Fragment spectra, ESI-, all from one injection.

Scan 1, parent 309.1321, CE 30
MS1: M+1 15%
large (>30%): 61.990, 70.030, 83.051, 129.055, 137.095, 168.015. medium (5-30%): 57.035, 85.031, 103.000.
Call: Ion formula probably C16H21O6-. A better scan would help confirm this. Much of the strong signal is not assigned to this ion. tR 2.0 min.

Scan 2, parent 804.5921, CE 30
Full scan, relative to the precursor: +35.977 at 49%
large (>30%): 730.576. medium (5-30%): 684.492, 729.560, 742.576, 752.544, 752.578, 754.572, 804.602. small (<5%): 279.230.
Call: Ion formula probably C47H83NO7P-. This ion alone may not settle the call. tR 2.0 min.

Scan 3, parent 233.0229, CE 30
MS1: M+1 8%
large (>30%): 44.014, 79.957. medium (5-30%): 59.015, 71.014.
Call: Likely inorganic or metal-containing ion. A better scan would help confirm this. tR 2.0 min.

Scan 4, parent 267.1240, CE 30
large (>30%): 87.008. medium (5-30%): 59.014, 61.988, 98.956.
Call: Ion formula probably C14H19O5-. This spectrum alone may not be enough to confirm it. The spectrum may be mixed. tR 2.0 min.
Peaks: 59.014: C2H3O2-; 87.008: C3H3O3- (loss of C11H16O2)

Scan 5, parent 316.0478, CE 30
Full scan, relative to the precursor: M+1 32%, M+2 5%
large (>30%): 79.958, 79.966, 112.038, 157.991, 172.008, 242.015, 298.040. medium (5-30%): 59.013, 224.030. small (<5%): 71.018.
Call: Ion formula probably C12H14NO7S-. tR 2.0 min.
Peaks: 59.013: C2H3O2-; 157.991: C5H4NO3S- (loss of C7H10O4); 172.008: C6H6NO3S- (loss of C6H8O4); 242.015: C9H8NO5S- (loss of C3H6O2); 298.040: C12H12NO6S- (loss of H2O)

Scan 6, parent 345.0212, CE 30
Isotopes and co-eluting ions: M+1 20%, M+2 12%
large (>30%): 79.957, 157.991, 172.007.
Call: The ion at 172.007 would be the monomer if this is a proton-bound dimer. Formula candidates: C12H13N2O6S2- 0.23. tR 2.0 min.

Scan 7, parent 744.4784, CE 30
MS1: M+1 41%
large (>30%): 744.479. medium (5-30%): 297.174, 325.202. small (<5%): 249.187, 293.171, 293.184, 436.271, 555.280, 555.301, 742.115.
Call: C39H71NO10P-; most likely C39H72NO10P as [M-H]-. No structure assigned. Class: Glycerophospholipids. A better scan would help confirm this. tR 2.0 min.
Peaks: 249.187: C16H25O2-; 325.202: C18H29O5-; 436.271: C24H38NO6-; 744.479: C39H71NO10P- precursor
Chance of each structure for C39H72NO10P [M-H]-: CCCCCCCCCCCCCCC=COCC(COP(=O)(O)OCCN)OC(=O)CC=CCC1C(O)CC(O)C1C=CC(O)CCCCC: 0.33; CCCCCCCCCCCCCCC=COC(COC(=O)CC=CCC1C(O)CC(O)C1C=CC(O)CCCCC)COP(=O)(O)OCCN: 0.30; other: 0.37

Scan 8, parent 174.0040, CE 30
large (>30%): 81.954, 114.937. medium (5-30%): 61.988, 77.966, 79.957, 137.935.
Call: Likely inorganic or metal-containing ion. tR 2.0 min.

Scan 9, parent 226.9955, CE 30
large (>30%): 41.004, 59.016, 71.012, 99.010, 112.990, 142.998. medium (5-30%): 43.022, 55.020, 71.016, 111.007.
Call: Low-mass fragments fit 142.998 C5H3O5-, 99.010 C4H3O3-, 71.016 C3H3O2-, 71.012 C3H3O2-, 55.020 C3H3O-, 41.004 C2HO-. tR 2.0 min.

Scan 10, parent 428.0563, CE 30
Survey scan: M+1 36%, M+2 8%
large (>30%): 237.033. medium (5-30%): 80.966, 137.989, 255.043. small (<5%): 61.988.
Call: Formula candidates: C16H18N3O7S2- 0.18. tR 2.0 min.

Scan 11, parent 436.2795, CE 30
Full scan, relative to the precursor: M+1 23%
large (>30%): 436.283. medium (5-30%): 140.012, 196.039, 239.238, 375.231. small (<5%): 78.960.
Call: A weak lead: LPE O-16:1, C21H44NO6P, [M-H]-. tR 2.1 min.
Peaks: 78.960: O3P-; 239.238: C16H31O- (loss of C5H12NO5P); 375.231: C19H36O5P- (loss of C2H7NO); 436.283: C21H43NO6P- precursor

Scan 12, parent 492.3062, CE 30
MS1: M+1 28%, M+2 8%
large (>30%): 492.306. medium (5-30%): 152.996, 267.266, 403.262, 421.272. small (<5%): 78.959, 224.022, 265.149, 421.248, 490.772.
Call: C24H47NO7P-; most likely C24H48NO7P as [M-H]-. No structure assigned. tR 2.1 min.
Peaks: 78.959: O3P-; 152.996: C3H6O5P-; 267.266: C18H35O-; 403.262: C21H40O5P- (loss of C3H7NO2); 421.248: C24H38O4P- (loss of H9NO3); 421.272: C21H42O6P- (loss of C3H5NO); 492.306: C24H47NO7P- precursor
Chance of each structure for C24H48NO7P [M-H]-: CCCCCCCCCCCCCCCCC=COCC(O)COP(=O)(O)OCCNC=O (in silico): 0.19; other: 0.81

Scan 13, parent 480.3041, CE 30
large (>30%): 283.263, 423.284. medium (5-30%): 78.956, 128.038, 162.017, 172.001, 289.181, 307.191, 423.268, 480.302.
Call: A weak lead: LPE 18:0, C23H48NO7P, [M-H]-. The spectrum may be mixed. tR 2.1 min.
Peaks: 162.017: CH9NO6P-; 172.001: C2H7NO6P-; 283.263: C18H35O2- (loss of C5H12NO5P); 423.284: C21H44O6P- (loss of C2H3NO)

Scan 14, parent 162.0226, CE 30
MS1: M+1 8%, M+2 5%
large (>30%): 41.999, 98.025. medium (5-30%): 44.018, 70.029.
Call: C5H8NO3S-; most likely C5H9NO3S as [M-H]-. No structure assigned. tR 2.1 min.
Peaks: 41.999: CNO- (loss of C4H8O2S); 70.029: C3H4NO- (loss of C2H4O2S); 98.025: C4H4NO2- (loss of CH4OS)
Chance of each structure for C5H9NO3S [M-H]-: 2-formamido-3-methylsulfanylpropanoic acid, CSCC(NC=O)C(=O)O (in silico): 0.07; 3-formamido-3-methylsulfanylpropanoic acid, CSC(CC(=O)O)NC=O: 0.05; other: 0.88

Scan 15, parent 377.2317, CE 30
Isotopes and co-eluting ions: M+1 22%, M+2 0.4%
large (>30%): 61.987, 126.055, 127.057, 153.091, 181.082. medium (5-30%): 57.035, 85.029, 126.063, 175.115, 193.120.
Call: Ion formula probably C22H33O5-. tR 2.1 min.
Peaks: 57.035: C3H5O-; 85.029: C4H5O2-; 127.057: C10H7-; 153.091: C9H13O2-

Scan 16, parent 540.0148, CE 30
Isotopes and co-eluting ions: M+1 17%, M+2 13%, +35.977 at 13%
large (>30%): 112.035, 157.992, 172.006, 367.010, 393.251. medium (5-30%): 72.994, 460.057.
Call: [M-H]- of C20H19N3O9S3, probably Acid fuschin, CC1=CC(=C(c2ccc(N)c(S(=O)(=O)O)c2)c2ccc(N)c(S(=O)(=O)O)c2)C=C(S(=O)(=O)O)C1=N. tR 2.1 min.
Peaks: 72.994: C2HO3-; 172.006: C6H6NO3S- (*c1ccc(N)c(S(=O)(=O)O)c1)
Chance of each structure for C20H19N3O9S3 [M-H]-: Acid fuschin, CC1=CC(=C(c2ccc(N)c(S(=O)(=O)O)c2)c2ccc(N)c(S(=O)(=O)O)c2)C=C(S(=O)(=O)O)C1=N: 0.72; other: 0.28

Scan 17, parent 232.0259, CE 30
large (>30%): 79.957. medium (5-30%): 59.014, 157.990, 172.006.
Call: Formula candidates: C8H10NO5S- 0.62. The first would be C8H11NO5S as [M-H]-. Assuming C8H10NO5S-: fragment formulas: 172.006 C6H6NO3S-, 157.990 C5H4NO3S-, 59.014 C2H3O2-. tR 2.1 min.

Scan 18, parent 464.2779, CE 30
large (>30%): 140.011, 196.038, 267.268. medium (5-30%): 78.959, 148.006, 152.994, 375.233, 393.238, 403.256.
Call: Likely the lipid LPE 17:1 (C22H44NO7P, [M-H]-). The spectrum may be mixed. tR 2.1 min.
Peaks: 78.959: O3P-; 140.011: C2H7NO4P-; 152.994: C3H6O5P-; 267.268: C18H35O- (loss of C4H8NO6P); 393.238: C19H38O6P- (loss of C3H5NO)

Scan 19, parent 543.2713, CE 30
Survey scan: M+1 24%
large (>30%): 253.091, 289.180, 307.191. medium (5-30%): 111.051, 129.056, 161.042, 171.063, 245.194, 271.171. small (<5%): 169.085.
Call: A weak lead: LPG 19:2, C25H47O9P, [M+Na-2H]-. This ion alone may not settle the call. tR 2.1 min.
Peaks: 129.056: C6H9O3-; 161.042: C4H10NaO5-; 171.063: C6H12NaO4-

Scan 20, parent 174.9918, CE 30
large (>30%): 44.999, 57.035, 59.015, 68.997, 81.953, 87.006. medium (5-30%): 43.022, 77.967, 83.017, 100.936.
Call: Low-mass fragments fit 59.015 C2H3O2-. tR 2.1 min.

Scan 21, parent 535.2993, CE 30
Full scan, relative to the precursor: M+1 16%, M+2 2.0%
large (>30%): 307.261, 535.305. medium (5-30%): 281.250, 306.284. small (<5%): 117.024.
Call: A weak lead: LPG 20:2, C26H49O9P, [M-H]-. tR 2.1 min.
Peaks: 281.250: C18H33O2-; 307.261: C20H35O2-; 535.305: C26H48O9P- precursor

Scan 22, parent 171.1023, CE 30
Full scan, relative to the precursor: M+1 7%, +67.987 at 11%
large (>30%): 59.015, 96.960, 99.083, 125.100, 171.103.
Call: C9H15O3-; most likely C9H16O3 as [M-H]-. No structure assigned. tR 2.1 min.
Peaks: 59.015: C2H3O2- (loss of C7H12O); 99.083: C6H11O- (loss of C3H4O2); 171.103: C9H15O3- precursor
Chance of each structure for C9H16O3 [M-H]-: 4-n-valeryl butyric acid, CCCCC(=O)CCCC(=O)O: 0.06; 4-formyloctanoic acid, CCCCC(C=O)CCC(=O)O: 0.03; other: 0.91

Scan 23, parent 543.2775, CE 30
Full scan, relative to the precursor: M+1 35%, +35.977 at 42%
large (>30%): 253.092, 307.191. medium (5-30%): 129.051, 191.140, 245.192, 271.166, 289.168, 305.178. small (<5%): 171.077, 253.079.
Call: Ion formula probably C27H43O11-. A better scan would help confirm this. tR 2.2 min.
Peaks: 245.192: C17H25O-; 253.092: C9H17O8-; 289.168: C14H25O6-; 305.178: C18H25O4-; 307.191: C18H27O4-

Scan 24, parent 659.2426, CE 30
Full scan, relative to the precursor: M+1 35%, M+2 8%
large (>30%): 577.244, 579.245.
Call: Formula candidates: C26H43O19- 0.23. tR 2.2 min.

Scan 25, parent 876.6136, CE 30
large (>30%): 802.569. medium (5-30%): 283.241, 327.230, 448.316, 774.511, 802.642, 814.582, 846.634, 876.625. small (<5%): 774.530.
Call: Ion formula probably C48H88NNaO9P-. This ion alone may not settle the call. tR 2.2 min.

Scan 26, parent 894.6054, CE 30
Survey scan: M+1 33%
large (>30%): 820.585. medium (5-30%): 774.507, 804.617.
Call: A weak lead: Hex2Cer 32:1;O2, C44H83NO13, [M+CH3COO]-. What was isolated is the M+2 isotope of that ion. tR 2.2 min.

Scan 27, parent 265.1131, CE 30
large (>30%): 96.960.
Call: C11H21O5S-; most likely C11H22O5S as [M-H]-. No structure assigned. Class: Organic sulfuric acids and derivatives. A better scan would help confirm this. The spectrum may be mixed. tR 2.2 min.
Peaks: 96.960: HO4S- (loss of C11H20O)
Chance of each structure for C11H22O5S [M-H]-: 3-oxoundecyl hydrogen sulfate, CCCCCCCCC(=O)CCOS(=O)(=O)O: 0.12; other: 0.88

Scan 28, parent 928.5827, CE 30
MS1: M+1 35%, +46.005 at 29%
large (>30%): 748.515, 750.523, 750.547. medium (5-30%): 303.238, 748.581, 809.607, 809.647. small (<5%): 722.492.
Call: Ion formula probably C50H88ClNO10P-. This ion alone may not settle the call. tR 2.2 min.

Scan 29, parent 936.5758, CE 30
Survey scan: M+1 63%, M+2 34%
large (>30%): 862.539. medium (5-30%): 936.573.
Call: Ion formula probably C54H83NO10P-. Class: Glycerophospholipids. tR 2.2 min.

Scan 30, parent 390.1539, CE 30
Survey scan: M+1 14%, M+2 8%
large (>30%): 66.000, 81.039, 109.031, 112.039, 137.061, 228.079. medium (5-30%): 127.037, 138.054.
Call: C20H24NO7-; most likely C20H25NO7 as [M-H]-. No structure assigned. A better scan would help confirm this. tR 2.2 min.
Peaks: 66.000: C3NO-; 109.031: C6H5O2-; 112.039: C5H6NO2-; 137.061: C8H9O2-

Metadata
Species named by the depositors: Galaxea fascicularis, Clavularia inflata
Acquired on: ABI Sciex 6600 TripleTOF
Study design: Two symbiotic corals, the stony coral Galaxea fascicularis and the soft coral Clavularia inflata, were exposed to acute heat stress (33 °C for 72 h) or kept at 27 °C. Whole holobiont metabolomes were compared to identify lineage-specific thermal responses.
Treatment: heat stress (33 °C)
Material: whole coral holobiont
Method: HILIC, negative mode
Time: 72 h
Run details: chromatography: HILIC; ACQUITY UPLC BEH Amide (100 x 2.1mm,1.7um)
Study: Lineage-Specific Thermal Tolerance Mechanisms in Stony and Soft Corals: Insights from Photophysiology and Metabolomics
